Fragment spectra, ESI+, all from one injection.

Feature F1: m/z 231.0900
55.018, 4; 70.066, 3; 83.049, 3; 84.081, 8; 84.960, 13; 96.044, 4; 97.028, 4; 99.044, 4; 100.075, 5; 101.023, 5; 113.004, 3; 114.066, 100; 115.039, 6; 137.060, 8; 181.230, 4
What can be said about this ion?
By mass alone: 137.060 C8H9O2+, 114.066 C4H8N3O+, 84.081 C5H10N+. Eluted at 33 s.

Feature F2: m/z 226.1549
97.028, 4 "C5H5O2+"; 120.910, 2; 126.055, 14 "C6H8NO2+"; 153.910, 3; 156.077, 100 "C6H10N3O2+ (loss of C5H10)"; 226.156, 6 "C11H20N3O2+ (precursor)"
What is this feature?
Likely formula C11H19N3O2 ([M+H]+, ion C11H20N3O2+). Eluted at 198 s.

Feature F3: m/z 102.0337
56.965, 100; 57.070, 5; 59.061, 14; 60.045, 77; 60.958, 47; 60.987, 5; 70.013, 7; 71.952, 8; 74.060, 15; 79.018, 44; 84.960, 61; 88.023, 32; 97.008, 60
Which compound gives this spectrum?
Unknown. Eluted at 267 s.

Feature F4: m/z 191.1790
69.070, 8 "C5H9+"; 81.070, 8 "C6H9+"; 83.085, 8 "C6H11+"; 93.070, 14 "C7H9+ (loss of C7H14)"; 95.085, 52 "C7H11+ (loss of C7H12)"; 99.051, 6; 107.085, 33 "C8H11+ (loss of C6H12)"; 109.101, 25 "C8H13+ (loss of C6H10)"; 121.101, 56 "C9H13+ (loss of C5H10)"; 133.065, 9; 134.030, 6; 135.116, 48 "C10H15+ (loss of C4H8)"; 144.884, 6; 148.112, 60; 149.133, 6 "C11H17+ (loss of C3H6)"; 173.132, 13; 191.179, 100 "C14H23+ (precursor)"
What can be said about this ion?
Composition C14H23+; not identified further. Eluted at 294 s.

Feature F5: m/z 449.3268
53.931, 5; 62.073, 4; 84.058, 4; 85.064, 6 "C5H9O+"; 95.085, 5 "C7H11+"; 112.015, 5; 113.060, 6 "C6H9O2+"; 237.785, 5; 241.174, 5; 253.194, 53; 271.206, 100 "C19H27O+"; 275.712, 5; 289.215, 40 "C19H29O2+"; 304.977, 5; 325.984, 6; 344.108, 5; 431.316, 24 "C27H43O4+ (loss of H2O)"; 438.921, 6; 449.328, 6 "C27H45O5+ (precursor)"
Identity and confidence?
Likely formula C27H44O5 ([M+H]+, ion C27H45O5+). This scan alone may not settle the call. Eluted at 314 s.

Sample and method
Organism: Rattus norvegicus
Mass spectrometer: Q Exactive
Preparation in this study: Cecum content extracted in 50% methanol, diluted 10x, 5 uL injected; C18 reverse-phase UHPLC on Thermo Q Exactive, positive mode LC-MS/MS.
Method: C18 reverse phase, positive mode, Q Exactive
Extract: 50% MeOH
Setting: site MI
Material: cecum
Study: CMI - SEED - Cecum Metabolomics
